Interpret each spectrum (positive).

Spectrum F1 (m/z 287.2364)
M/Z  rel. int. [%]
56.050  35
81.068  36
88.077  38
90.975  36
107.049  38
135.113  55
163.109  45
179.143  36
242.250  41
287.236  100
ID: Best ion formula, uncertain: C20H31O+. Some main peaks are unassigned, so the spectrum may be mixed. tR 6.2 min.

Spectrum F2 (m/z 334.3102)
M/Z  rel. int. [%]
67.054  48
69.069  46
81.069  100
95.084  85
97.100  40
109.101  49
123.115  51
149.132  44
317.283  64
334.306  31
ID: Ion formula C22H40NO+; adduct and structure open. A better scan would help confirm this. tR 7.1 min.

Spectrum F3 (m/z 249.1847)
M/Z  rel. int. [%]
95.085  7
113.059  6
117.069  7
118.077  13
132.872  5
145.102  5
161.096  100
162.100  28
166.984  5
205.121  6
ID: Best ion formula, uncertain: C16H25O2+. A better scan would help confirm this. Confidence 0.81. tR 7.9 min.
Fragment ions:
  95.085 C7H11+
  113.059 C6H9O2+
  117.069 C9H9+
  145.102 C11H13+
  161.096 C11H13O+
  205.121 C13H17O2+

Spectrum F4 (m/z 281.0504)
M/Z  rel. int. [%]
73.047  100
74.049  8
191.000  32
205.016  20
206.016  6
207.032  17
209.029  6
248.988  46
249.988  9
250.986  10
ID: Likely siloxane background ion. Confidence 0.95. tR 8.0 min.

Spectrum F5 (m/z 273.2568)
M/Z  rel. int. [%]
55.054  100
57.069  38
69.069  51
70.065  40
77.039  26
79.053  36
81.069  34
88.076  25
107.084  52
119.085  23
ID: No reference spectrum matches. Formula: undetermined. Small ions: 119.085 C9H11+, 81.069 C6H9+, 79.053 C6H7+, 77.039 C6H5+, 70.065 C4H8N+, 69.069 C5H9+, 57.069 C4H9+, 55.054 C4H7+. tR 8.6 min.

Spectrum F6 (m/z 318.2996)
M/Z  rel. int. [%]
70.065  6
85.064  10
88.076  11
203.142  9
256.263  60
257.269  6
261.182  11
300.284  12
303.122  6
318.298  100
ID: Best ion formula, uncertain: C18H40NO3+. Confidence 0.85. tR 8.7 min.
Fragment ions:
  70.065 C4H8N+
  85.064 C5H9O+
  88.076 C4H10NO+
  256.263 C16H34NO+
  318.298 precursor

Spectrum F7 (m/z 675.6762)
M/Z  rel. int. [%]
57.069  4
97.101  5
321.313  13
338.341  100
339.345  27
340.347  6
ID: Ion formula C44H87N2O2+; adduct and structure open. A better scan would help confirm this. Confidence 0.97. tR 8.8 min.
Fragment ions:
  57.069 C4H9+
  97.101 C7H13+
  338.341 C22H44NO+

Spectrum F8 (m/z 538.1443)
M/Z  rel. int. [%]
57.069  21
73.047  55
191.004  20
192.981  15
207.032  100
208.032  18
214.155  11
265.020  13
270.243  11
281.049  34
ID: Likely siloxane background ion. A better scan would help confirm this. Confidence 0.93. tR 9.0 min.

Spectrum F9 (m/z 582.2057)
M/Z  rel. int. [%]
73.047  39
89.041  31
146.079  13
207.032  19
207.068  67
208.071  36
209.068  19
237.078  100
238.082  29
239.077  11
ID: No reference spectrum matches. Formula: undetermined. tR 10.2 min.

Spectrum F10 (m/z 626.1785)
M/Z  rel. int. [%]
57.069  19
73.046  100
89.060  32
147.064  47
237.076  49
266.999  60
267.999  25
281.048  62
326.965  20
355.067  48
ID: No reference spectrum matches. Formula: undetermined. Small ions: 89.060 C4H9O2+, 57.069 C4H9+. tR 10.9 min.

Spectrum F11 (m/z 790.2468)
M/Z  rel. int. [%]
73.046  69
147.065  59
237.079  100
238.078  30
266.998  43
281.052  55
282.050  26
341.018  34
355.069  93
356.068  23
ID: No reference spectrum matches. Formula: undetermined. tR 11.2 min.

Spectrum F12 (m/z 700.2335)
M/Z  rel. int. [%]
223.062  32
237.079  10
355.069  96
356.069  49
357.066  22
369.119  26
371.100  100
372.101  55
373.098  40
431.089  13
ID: Likely siloxane background ion. A better scan would help confirm this. Confidence 0.93. tR 11.2 min.

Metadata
Organism: Tunicata
Acquired on: 6545 Q-TOF LC/MS
Preparation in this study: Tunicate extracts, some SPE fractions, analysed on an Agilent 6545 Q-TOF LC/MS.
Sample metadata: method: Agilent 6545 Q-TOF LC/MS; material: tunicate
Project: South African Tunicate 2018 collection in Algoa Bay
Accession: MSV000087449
